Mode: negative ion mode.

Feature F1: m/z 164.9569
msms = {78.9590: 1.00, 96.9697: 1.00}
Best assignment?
Reads as inorganic or metal-containing ion. Eluted at 492 s. Energy setting: 57.

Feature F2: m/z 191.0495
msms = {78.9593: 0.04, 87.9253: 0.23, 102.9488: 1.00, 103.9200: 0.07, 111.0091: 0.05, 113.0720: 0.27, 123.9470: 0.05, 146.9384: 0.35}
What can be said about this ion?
No formula scored well. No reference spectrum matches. The spectrum may be mixed. Eluted at 492 s. Energy setting: 57.

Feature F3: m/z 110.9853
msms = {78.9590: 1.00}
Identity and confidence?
CH4O4P-; most likely CH5O4P as [M-H]-. No structure assigned. This scan alone may not settle the call. Eluted at 493 s. Energy setting: 57.
Peaks:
78.9590 = O3P-
Structure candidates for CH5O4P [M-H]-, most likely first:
0.42 Methyl dihydrogen phosphate, COP(=O)(O)O
0.14 (Hydroxymethyl)phosphonic acid, O=P(O)(O)CO
0.44 none of these

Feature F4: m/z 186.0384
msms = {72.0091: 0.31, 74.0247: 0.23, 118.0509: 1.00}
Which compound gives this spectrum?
C5H9NNaO5-; most likely C4H9NO3 as [M-H+HCOONa]-. No structure assigned. This ion alone may not settle the call. Eluted at 493 s. Energy setting: 57.
Peaks:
118.0509 = C4H8NO3-
74.0247 = C2H4NO2-
72.0091 = C2H2NO2-

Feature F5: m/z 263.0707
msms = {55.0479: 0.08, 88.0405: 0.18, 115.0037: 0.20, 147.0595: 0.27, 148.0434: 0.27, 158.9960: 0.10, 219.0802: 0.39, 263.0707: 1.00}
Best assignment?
[M-H]- of C9H16N2O5S; probably Methionyl-Aspartate, CSCCC(N)C(=O)NC(CC(=O)O)C(=O)O or a near isomer. Eluted at 493 s. Energy setting: 57.
Peaks:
263.0707 = C9H15N2O5S- (precursor)
219.0802 = C8H15N2O3S-
148.0434 = C5H10NO2S-
147.0595 = C5H11N2OS-
115.0037 = C4H3O4-
88.0405 = C3H6NO2-
Structure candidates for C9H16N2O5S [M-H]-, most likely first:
0.79 Methionyl-Aspartate, CSCCC(N)C(=O)NC(CC(=O)O)C(=O)O
0.21 none of these

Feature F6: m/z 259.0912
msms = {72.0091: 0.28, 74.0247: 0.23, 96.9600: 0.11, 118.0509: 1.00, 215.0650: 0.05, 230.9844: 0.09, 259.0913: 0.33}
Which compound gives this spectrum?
No formula scored well. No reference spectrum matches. Eluted at 494 s. Energy setting: 57.

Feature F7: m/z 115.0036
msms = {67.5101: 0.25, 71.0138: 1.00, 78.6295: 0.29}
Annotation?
The ion is C4H3O4-. This scan alone may not settle the call. Eluted at 494 s. Energy setting: 57.
Peaks:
71.0138 = C3H3O2-

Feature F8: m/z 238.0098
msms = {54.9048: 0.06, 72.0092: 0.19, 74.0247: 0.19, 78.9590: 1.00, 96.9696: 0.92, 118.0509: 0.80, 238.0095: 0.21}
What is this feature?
No formula scored well. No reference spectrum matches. Eluted at 495 s. Energy setting: 57.

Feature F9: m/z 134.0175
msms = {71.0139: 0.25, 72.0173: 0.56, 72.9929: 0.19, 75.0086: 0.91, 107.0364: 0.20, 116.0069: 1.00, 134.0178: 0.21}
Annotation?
The ion is C4H5O5-. The selected precursor is its M+1 isotope peak. Eluted at 495 s. Energy setting: 57.

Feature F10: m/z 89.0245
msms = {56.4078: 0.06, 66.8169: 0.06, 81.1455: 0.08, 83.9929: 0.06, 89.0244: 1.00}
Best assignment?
Tentative composition C3H5O3-. This scan alone may not settle the call. Eluted at 495 s. Energy setting: 57.

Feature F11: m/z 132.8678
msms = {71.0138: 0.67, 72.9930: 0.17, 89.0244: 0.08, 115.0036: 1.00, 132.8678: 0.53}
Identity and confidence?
No formula scored well. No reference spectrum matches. The spectrum may be mixed. Eluted at 496 s. Energy setting: 57.

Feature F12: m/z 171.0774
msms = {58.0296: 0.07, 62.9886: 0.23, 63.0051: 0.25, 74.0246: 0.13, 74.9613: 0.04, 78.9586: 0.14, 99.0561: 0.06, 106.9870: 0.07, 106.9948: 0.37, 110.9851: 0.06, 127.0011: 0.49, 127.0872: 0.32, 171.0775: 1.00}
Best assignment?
The ion is C7H11N2O3-. This ion alone may not settle the call. The spectrum may be mixed. Eluted at 496 s. Energy setting: 57.

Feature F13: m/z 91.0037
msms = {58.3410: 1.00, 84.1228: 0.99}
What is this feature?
Tentative composition C2H3O4-. This scan alone may not settle the call. Some main peaks are unassigned, so the spectrum may be mixed. Eluted at 496 s. Energy setting: 57.

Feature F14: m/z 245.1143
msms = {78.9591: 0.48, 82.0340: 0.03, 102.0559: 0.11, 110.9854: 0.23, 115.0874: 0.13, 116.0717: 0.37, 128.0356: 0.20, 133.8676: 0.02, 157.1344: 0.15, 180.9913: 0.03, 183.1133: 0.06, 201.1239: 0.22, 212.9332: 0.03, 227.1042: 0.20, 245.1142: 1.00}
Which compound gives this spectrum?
[M-H]- of C10H18N2O5; probably Val-Glu, CC(C)C(N)C(=O)NC(CCC(=O)O)C(=O)O or a near isomer. Eluted at 497 s. Energy setting: 57.
Peaks:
245.1142 = C10H17N2O5- (precursor)
227.1042 = C10H15N2O4-
201.1239 = C9H17N2O3-
183.1133 = C9H15N2O2-
157.1344 = C8H17N2O-
128.0356 = C5H6NO3-
116.0717 = C5H10NO2-
115.0874 = C5H11N2O-
102.0559 = C4H8NO2-
Structure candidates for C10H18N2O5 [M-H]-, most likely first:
0.82 Val-Glu, CC(C)C(N)C(=O)NC(CCC(=O)O)C(=O)O
0.18 none of these

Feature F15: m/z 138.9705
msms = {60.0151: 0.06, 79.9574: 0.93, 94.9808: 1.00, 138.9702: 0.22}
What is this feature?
[M-H]- of C2H4O5S, probably Sulfoacetic acid, O=C(O)CS(=O)(=O)O. Eluted at 497 s. Energy setting: 57.
Peaks:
138.9702 = C2H3O5S- (precursor)
94.9808 = CH3O3S-
Structure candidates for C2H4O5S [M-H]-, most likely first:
0.80 Sulfoacetic acid, O=C(O)CS(=O)(=O)O
0.20 none of these

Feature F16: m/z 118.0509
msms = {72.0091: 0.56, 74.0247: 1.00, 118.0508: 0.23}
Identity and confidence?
C4H9NO3, seen as [M-H]-; assigned to threonine, CC(O)C(N)C(=O)O. Eluted at 497 s. Energy setting: 57.
Peaks:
118.0508 = C4H8NO3- (precursor)
74.0247 = C2H4NO2- glycinate
72.0091 = C2H2NO2-
Structure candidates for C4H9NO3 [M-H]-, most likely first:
0.93 threonine, CC(O)C(N)C(=O)O
0.07 none of these

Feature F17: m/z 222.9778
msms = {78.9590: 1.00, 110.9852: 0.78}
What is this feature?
Reads as inorganic or metal-containing ion. Eluted at 497 s. Energy setting: 57.

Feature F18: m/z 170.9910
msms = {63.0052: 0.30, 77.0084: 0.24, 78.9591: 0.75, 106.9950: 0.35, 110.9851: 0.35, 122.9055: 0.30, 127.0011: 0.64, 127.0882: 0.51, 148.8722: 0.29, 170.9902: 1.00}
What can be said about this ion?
The ion is C4H2F3O4-. This scan alone may not settle the call. Eluted at 498 s. Energy setting: 57.

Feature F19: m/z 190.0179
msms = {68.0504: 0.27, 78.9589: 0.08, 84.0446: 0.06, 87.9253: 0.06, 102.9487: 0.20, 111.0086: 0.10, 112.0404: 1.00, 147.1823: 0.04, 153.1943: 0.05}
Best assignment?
No formula scored well. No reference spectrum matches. Eluted at 498 s. Energy setting: 57.

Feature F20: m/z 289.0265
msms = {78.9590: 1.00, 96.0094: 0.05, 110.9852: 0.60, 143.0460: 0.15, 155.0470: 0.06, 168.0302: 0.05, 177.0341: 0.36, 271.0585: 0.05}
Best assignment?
Candidate ion formulas, none certain: C6H14N2O7PS- 0.12. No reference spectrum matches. Eluted at 499 s. Energy setting: 57.

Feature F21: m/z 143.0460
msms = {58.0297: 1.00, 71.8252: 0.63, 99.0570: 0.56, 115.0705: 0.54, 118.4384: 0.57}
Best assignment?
C5H7N2O3-; most likely C5H8N2O3 as [M-H]-. No structure assigned. Some main peaks are unassigned, so the spectrum may be mixed. Eluted at 499 s. Energy setting: 57.

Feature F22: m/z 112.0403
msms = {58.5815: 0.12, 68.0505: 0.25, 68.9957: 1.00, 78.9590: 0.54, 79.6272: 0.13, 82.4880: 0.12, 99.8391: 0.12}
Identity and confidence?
Tentative composition C5H6NO2-. Some main peaks are unassigned, so the spectrum may be mixed. Eluted at 499 s. Energy setting: 57.

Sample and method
Sample origin: Homo sapiens
Acquired on: Thermo Q Exactive HF hybrid Orbitrap
Study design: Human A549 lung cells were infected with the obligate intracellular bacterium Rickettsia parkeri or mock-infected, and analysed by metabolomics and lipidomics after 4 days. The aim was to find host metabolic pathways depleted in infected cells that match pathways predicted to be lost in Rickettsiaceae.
Time: 4 days
Strain: A549
Treatment: mock infection (DMEM only)
Material: A549 cells
Sample: genotype: Human
Dataset: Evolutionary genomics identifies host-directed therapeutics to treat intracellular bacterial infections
